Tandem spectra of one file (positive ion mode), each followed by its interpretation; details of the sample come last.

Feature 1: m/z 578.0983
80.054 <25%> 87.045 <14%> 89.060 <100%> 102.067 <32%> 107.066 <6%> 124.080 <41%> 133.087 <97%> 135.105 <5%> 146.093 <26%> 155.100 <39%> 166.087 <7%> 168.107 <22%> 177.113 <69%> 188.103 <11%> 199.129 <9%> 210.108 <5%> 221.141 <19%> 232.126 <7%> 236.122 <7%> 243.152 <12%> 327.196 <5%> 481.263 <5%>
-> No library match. No formula scored well. Small ions: 133.087 C6H13O3+, 89.060 C4H9O2+, 87.045 C4H7O2+. Retention 4.0 min.

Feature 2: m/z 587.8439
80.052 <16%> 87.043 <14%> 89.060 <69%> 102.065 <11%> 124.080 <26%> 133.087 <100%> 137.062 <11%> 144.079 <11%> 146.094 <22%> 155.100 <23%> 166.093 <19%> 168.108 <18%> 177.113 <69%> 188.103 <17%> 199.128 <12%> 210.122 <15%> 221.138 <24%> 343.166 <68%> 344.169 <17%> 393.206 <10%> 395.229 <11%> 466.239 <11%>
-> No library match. No formula scored well. Small ions: 133.087 C6H13O3+, 102.065 C3H8N3O+, 89.060 C4H9O2+, 87.043 C4H7O2+. Retention 4.0 min.

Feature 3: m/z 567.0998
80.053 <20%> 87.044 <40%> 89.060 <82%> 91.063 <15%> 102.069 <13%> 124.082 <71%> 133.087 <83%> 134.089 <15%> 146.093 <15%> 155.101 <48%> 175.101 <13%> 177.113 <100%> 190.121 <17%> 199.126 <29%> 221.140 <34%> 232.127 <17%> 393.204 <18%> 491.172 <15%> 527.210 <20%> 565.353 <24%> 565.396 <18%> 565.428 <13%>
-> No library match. No formula scored well. Small ions: 89.060 C4H9O2+, 87.044 C4H7O2+. Retention 4.0 min.

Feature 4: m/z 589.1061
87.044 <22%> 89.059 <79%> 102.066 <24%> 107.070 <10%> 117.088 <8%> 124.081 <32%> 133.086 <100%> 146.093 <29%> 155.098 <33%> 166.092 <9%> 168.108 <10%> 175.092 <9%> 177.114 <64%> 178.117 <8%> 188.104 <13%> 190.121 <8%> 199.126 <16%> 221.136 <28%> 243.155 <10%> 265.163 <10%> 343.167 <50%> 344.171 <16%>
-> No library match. No formula scored well. Small ions: 107.070 C4H11O3+, 89.059 C4H9O2+, 87.044 C4H7O2+. Retention 4.0 min.

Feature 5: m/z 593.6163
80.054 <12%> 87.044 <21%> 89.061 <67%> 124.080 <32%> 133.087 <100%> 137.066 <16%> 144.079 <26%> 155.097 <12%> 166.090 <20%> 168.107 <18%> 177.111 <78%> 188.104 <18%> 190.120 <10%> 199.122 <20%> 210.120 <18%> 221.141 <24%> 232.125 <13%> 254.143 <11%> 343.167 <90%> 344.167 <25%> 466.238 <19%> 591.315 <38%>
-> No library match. No formula scored well. Small ions: 89.061 C4H9O2+, 87.044 C4H7O2+. Retention 4.0 min.

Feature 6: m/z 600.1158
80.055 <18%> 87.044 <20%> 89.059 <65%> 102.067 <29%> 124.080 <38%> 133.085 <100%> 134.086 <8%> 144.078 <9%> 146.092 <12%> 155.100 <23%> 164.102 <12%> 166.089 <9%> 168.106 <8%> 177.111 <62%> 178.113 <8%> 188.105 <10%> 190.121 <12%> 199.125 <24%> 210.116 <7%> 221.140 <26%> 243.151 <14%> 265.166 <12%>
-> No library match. No formula scored well. Small ions: 146.092 C5H12N3O2+, 89.059 C4H9O2+, 87.044 C4H7O2+. Retention 4.0 min.

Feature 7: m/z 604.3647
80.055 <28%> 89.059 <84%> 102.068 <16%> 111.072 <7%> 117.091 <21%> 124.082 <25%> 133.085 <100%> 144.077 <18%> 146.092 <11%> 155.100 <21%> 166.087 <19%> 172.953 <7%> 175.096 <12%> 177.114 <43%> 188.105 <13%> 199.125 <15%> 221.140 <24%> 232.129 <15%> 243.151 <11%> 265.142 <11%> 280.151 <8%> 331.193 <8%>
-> Best ion formula, uncertain: C30H54NO11+. A better scan would help confirm this. Retention 4.0 min.
Annotated peaks: 265.142 = C15H21O4+ | 221.140 = C10H21O5+ | 177.114 = C8H17O4+ | 175.096 = C8H15O4+ | 166.087 = C9H12NO2+ | 133.085 = C6H13O3+ | 117.091 = C6H13O2+ | 89.059 = C4H9O2+

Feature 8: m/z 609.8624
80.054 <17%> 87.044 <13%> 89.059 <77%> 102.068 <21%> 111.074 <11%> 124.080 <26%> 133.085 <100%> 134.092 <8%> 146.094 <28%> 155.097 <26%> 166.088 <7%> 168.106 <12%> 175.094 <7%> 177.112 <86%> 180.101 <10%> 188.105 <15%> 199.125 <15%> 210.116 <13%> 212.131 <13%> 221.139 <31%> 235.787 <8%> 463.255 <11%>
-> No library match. No formula scored well. Small ions: 89.059 C4H9O2+, 87.044 C4H7O2+. Retention 4.0 min.

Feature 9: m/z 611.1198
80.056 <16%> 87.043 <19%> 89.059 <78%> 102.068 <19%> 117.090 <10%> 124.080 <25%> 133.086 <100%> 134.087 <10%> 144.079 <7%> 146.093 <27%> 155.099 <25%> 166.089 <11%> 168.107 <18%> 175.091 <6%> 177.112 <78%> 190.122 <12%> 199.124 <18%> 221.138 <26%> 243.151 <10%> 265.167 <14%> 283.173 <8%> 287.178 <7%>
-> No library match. Candidate ion formulas, none certain: C29H22F3N4O6S+ 0.12. Small ions: 89.059 C4H9O2+. Retention 4.1 min.

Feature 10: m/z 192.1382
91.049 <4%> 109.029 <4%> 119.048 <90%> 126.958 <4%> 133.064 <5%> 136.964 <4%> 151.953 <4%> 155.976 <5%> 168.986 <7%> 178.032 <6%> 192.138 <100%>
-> Ion formula C12H18NO+; adduct and structure open. A better scan would help confirm this. Retention 4.1 min.
Annotated peaks: 192.138 = C12H18NO+ (precursor) | 133.064 = C9H9O+ | 119.048 = C8H7O+

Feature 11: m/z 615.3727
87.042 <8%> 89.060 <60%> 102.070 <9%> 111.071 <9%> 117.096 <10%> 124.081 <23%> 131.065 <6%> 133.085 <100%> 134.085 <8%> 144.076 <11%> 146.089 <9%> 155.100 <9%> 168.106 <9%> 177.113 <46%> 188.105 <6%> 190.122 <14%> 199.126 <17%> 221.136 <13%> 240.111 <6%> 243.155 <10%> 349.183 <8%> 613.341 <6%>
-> Likely formula C32H54O11 ([M+H]+, ion C32H55O11+). Likely class: Steroids and steroid derivatives. A better scan would help confirm this. Retention 4.1 min.
Annotated peaks: 177.113 = C8H17O4+ | 133.085 = C6H13O3+ | 89.060 = C4H9O2+

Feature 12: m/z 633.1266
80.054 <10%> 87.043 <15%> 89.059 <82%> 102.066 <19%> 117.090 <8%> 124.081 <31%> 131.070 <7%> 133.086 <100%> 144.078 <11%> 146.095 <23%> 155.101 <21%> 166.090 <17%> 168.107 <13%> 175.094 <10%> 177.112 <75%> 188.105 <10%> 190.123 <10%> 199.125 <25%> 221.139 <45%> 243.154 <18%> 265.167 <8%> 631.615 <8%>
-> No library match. No formula scored well. Small ions: 89.059 C4H9O2+. Retention 4.1 min.

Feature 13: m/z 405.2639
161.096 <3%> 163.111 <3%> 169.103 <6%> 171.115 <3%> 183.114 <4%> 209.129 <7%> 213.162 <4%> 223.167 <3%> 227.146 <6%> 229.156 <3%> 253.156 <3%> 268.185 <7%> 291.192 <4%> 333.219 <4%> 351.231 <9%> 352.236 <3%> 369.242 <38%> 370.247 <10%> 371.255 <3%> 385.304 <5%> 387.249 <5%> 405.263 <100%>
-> Best ion formula, uncertain: C24H37O5+. A better scan would help confirm this. Retention 4.1 min.
Annotated peaks: 405.263 = C24H37O5+ (precursor) | 369.242 = C24H33O3+ | 351.231 = C24H31O2+ | 333.219 = C24H29O+ | 163.111 = C11H15O+ | 161.096 = C11H13O+

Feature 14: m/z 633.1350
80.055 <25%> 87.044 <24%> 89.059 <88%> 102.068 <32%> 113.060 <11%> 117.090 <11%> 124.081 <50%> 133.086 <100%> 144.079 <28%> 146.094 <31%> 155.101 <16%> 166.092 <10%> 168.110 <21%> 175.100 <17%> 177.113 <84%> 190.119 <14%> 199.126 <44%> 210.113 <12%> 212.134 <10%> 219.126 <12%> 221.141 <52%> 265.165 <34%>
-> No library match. No formula scored well. Small ions: 89.059 C4H9O2+, 87.044 C4H7O2+. Retention 4.1 min.

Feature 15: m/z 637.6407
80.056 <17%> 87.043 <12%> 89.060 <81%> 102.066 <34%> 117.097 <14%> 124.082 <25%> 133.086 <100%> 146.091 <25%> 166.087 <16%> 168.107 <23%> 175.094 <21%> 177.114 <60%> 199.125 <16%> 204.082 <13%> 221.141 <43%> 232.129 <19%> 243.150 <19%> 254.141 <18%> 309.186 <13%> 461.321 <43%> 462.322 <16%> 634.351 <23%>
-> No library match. No formula scored well. Small ions: 146.091 C5H12N3O2+, 89.060 C4H9O2+, 87.043 C4H7O2+. Retention 4.1 min.

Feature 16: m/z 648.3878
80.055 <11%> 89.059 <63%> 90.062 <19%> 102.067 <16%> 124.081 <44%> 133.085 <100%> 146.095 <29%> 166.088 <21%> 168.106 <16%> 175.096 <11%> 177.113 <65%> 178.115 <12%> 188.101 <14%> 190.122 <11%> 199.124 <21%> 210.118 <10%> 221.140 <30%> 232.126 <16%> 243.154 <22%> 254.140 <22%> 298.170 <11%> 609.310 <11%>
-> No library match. No formula scored well. Small ions: 89.059 C4H9O2+. Retention 4.1 min.

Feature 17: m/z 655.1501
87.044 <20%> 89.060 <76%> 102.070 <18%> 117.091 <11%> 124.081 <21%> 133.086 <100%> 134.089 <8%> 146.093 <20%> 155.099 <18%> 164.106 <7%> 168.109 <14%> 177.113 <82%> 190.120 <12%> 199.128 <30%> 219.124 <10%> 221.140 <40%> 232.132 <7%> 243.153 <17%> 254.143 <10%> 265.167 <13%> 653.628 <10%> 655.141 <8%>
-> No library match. No formula scored well. Small ions: 89.060 C4H9O2+, 87.044 C4H7O2+. Retention 4.1 min.

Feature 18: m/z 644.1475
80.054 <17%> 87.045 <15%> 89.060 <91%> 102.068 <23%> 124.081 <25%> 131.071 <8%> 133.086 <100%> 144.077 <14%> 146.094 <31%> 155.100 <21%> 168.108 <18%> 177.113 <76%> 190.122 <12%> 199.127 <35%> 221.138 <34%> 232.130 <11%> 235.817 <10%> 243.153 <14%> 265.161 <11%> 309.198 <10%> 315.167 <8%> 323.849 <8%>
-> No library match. No formula scored well. Small ions: 89.060 C4H9O2+, 87.045 C4H7O2+. Retention 4.1 min.

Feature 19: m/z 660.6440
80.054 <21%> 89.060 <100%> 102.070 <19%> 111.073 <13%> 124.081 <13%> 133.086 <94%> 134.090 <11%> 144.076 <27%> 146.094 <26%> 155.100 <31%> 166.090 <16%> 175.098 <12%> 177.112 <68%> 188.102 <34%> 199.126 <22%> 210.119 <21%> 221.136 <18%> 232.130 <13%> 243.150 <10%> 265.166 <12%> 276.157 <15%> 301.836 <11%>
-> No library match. No formula scored well. Small ions: 144.076 C5H10N3O2+, 89.060 C4H9O2+. Retention 4.1 min.

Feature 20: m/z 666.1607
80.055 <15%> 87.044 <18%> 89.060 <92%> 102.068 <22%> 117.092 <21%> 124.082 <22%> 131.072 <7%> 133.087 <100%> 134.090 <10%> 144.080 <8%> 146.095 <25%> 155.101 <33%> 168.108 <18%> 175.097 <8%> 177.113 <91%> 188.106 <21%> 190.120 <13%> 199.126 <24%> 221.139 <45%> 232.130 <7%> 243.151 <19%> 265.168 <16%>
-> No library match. No formula scored well. Small ions: 117.092 C6H13O2+, 89.060 C4H9O2+, 87.044 C4H7O2+. Retention 4.1 min.

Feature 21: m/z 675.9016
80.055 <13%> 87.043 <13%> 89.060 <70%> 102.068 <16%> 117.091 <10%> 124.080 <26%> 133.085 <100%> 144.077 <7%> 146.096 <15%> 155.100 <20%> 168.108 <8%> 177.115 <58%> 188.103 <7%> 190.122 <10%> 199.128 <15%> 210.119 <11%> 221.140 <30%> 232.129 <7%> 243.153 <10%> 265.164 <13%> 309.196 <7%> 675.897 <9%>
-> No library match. No formula scored well. Small ions: 89.060 C4H9O2+, 87.043 C4H7O2+. Retention 4.1 min.

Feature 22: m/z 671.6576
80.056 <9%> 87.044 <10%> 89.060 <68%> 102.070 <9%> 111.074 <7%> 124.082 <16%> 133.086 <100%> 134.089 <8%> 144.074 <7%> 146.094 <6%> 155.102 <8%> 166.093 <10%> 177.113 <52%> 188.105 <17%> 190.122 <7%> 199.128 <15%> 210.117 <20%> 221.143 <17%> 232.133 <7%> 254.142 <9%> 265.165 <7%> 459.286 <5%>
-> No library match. No formula scored well. Small ions: 89.060 C4H9O2+, 87.044 C4H7O2+. Retention 4.1 min.

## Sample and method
Source: Homo sapiens
Instrument: impact
Extract: ethanol-water (9:1)
Time: day 18
Material: feces
Method: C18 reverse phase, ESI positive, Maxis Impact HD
Clinical group: healthy
Title: Malawi Legume Study
Keywords: Stool, metabolomics
